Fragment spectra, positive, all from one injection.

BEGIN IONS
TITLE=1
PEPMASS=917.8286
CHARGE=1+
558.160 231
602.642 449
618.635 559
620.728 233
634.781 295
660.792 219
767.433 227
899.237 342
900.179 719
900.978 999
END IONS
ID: Tentative composition C57H109N2O6+. A better scan would help confirm this. Retention 28.2 min.

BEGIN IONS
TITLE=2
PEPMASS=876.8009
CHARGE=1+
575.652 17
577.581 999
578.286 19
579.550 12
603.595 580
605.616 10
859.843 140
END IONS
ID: Ion formula C55H106NO6+; adduct and structure open. Likely class: Glycerolipids. A better scan would help confirm this. Retention 28.2 min.

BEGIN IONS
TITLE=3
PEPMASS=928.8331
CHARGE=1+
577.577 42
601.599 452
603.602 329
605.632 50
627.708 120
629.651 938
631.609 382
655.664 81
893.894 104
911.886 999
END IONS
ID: Tentative composition C59H110NO6+. A better scan would help confirm this. Retention 28.3 min.

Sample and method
MS platform: LTQ Velos ETD
Method: LC-MS/MS lipidomics, positive mode
Run type: pooled QC
Title: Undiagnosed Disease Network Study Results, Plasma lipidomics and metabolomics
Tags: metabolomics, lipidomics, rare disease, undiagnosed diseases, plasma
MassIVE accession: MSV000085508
